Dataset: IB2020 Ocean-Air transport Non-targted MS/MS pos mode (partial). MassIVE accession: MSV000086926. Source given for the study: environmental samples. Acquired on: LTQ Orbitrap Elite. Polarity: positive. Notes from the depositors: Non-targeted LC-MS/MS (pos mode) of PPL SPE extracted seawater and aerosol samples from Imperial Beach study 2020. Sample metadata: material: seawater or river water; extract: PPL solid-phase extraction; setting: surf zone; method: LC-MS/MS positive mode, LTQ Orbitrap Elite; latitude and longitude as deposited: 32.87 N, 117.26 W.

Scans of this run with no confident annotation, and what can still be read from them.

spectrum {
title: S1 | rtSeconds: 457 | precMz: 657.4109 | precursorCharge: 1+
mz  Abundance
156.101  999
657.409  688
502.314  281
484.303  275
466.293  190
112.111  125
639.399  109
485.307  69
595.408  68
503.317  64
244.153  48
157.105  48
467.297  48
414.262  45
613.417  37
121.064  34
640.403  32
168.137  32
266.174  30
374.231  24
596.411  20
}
Precursor loses H2O to 639.399. Low-mass fragments fit 156.101 C8H14NO2+, 112.111 C7H14N+. No confident formula. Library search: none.

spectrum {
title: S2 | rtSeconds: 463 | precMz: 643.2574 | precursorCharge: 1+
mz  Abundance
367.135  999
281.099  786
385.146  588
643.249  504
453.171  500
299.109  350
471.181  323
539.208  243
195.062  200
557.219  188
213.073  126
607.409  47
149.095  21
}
Candidate ion formulas, none certain: C28H44NaO15+ (score 0.18, explains 89%). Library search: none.

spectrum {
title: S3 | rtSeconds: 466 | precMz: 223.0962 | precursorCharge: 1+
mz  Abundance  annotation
149.023  999  C8H5O3+ (loss of C4H10O)
177.054  343  C10H9O3+ (loss of C2H6O)
217.064  335
203.048  213
223.095  193  precursor
205.121  139
195.115  100
193.064  93
205.157  84
211.053  84
177.127  83
163.111  75
163.075  74  C10H11O2+ (loss of C2H4O2)
167.071  69  C9H11O3+ (loss of C3H4O)
177.091  68  C11H13O2+ (loss of CH2O2)
165.091  54  C10H13O2+ (loss of C2H2O2)
135.080  52  C9H11O+ (loss of C3H4O3)
181.101  52
205.087  51
179.049  51
189.069  47
117.055  46  C5H9O3+
149.060  45
187.054  44
208.124  42
181.123  40
213.070  39
169.065  39
}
[M+H]+ of C12H14O4; best candidate, uncertain: Diethyl phthalate, CCOC(=O)c1ccccc1C(=O)OCC. Confidence 0.63.
Possible structures for C12H14O4 [M+H]+ (probability): Diethyl phthalate, CCOC(=O)c1ccccc1C(=O)OCC: 0.63; something else: 0.37

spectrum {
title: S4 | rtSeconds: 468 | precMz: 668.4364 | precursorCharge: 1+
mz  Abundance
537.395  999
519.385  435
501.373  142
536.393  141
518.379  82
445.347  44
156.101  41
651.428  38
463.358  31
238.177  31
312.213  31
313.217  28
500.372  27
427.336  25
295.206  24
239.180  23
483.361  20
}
Best ion formula, uncertain: C36H62NO10+. This scan alone may not settle the call.

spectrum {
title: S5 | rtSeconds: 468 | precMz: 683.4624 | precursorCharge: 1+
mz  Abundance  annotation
683.460  999  precursor
665.450  112  C40H61N2O6+ (loss of H2O)
666.457  47  C40H62N2O6+•
647.432  8
667.453  6
}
Best ion formula, uncertain: C40H63N2O7+. Confidence 0.54.

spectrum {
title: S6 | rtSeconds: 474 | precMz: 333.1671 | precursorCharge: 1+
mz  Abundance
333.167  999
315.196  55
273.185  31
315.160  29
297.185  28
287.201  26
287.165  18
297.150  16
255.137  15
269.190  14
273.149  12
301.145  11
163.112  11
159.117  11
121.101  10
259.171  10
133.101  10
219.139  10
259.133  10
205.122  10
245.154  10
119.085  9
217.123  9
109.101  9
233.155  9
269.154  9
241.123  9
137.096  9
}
Probably not a sample metabolite as such: calcium adduct ion, CaC17H29N2S+. Confidence 0.53.

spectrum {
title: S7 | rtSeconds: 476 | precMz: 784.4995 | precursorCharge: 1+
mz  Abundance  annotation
186.112  999  C9H16NO3+
394.257  270  C22H36NO5+
400.319  174  C26H42NO2+
766.467  131
230.245  127
289.216  120  C19H29O2+
404.239  96
219.137  93  C14H19O2+
117.070  91  C9H9+
131.085  80  C10H11+
135.080  76  C9H11O+
200.128  74  C10H18NO3+
558.336  70
140.106  68  C8H14NO+
145.101  64  C11H13+
184.073  63
133.101  61  C10H13+
107.085  60  C8H11+
149.096  59  C10H13O+
318.242  59  C20H32NO2+
159.116  58  C12H15+
123.080  57  C8H11O+
93.069  55  C7H9+
154.122  54  C9H16NO+
112.111  53  C7H14N+
748.464  53
230.137  51  C11H20NO4+
79.054  50  C6H7+
}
Best ion formula, uncertain: C45H70NO10+. Confidence 0.65.

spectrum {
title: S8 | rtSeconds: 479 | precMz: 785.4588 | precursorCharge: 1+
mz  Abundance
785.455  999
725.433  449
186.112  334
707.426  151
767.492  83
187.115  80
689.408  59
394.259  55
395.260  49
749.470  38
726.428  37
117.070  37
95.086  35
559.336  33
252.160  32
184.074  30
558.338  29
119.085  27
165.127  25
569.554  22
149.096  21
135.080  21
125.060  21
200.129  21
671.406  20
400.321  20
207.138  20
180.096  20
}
Low-mass fragments fit 165.127 C11H17O+, 119.085 C9H11+, 117.070 C9H9+, 95.086 C7H11+. No confident formula. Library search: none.

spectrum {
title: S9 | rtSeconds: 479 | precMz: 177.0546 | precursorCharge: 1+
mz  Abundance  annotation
149.023  999  C8H5O3+ (loss of C2H4)
167.033  25
}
[M+H-H2O]+ of C10H10O4; best candidate, uncertain: Monoethyl phthalate, CCOC(=O)c1ccccc1C(=O)O. Confidence 0.63.
Possible structures for C10H10O4 [M+H-H2O]+ (probability): Monoethyl phthalate, CCOC(=O)c1ccccc1C(=O)O: 0.63; something else: 0.37

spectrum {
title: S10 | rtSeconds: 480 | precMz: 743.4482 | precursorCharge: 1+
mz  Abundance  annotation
743.445  999  precursor
726.438  178
725.436  146  C41H61N2O9+ (loss of H2O)
212.164  85  C12H22NO2+
708.427  71
707.424  60  C41H59N2O8+ (loss of 2 H2O)
690.414  31
535.335  26  C29H47N2O7+
403.257  25  C23H35N2O4+
689.408  23
672.398  21
727.429  21
98.096  20  C6H12N+
421.270  20
712.415  19
194.154  18  C12H20NO+
517.325  18  C29H45N2O6+
154.123  17  C9H16NO+
112.112  17  C7H14N+
391.261  16  C27H35O2+
709.414  15
213.167  14
422.272  14  C20H40NO8+
385.247  13  C23H33N2O3+
671.395  12
144.018  9
173.156  9
211.094  8
}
Best ion formula, uncertain: C41H63N2O10+. Confidence 0.60.

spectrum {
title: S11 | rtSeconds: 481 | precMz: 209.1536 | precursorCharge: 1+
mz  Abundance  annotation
209.154  999  precursor
149.095  23  C10H13O+ (loss of C3H8O)
191.106  16
163.112  14  C11H15O+ (loss of C2H6O)
181.100  13
153.091  13  C9H13O2+ (loss of C4H8)
181.121  13  C11H17O2+ (loss of C2H4)
191.142  11  C13H19O+ (loss of H2O)
194.107  10
135.080  8  C9H11O+ (loss of C4H10O)
167.085  7
107.085  7  C8H11+
121.101  6  C9H13+ (loss of C4H8O2)
153.055  6
}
Likely formula C13H20O2 ([M+H]+, ion C13H21O2+). Confidence 0.83.

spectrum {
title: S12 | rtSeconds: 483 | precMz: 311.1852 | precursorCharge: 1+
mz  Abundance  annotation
237.111  999  C13H17O4+ (loss of C4H10O)
209.117  561  C12H17O3+
255.122  158  C13H19O5+ (loss of C4H8)
238.115  89
210.120  44
293.174  34
181.049  27
311.185  21  precursor
}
Likely formula C17H26O5 ([M+H]+, ion C17H27O5+). Confidence 0.82.

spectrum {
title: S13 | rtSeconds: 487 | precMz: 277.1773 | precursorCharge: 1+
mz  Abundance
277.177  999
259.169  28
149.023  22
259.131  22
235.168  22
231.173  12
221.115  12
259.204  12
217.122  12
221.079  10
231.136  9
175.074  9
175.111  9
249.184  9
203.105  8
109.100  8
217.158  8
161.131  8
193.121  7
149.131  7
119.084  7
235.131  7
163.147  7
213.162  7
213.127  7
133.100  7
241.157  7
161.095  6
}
Ion formula C15H26NaO3+; adduct and structure open. This ion alone may not settle the call.

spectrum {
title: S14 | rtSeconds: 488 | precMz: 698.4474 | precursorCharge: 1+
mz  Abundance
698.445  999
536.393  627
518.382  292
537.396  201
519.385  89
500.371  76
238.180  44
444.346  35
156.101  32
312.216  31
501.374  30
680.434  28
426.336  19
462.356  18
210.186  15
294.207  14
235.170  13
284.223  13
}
Precursor loses C6H10O5 to 536.393, C6H12O6 to 518.382. Low-mass fragments fit 156.101 C8H14NO2+. No confident formula. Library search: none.

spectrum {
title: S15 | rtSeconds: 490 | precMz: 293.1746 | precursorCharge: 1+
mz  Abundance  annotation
275.164  999  C17H23O3+ (loss of H2O)
293.174  314  precursor
276.167  120
247.169  52  C16H23O2+ (loss of CH2O2)
}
Likely formula C17H24O4 ([M+H]+, ion C17H25O4+). Confidence 0.86.
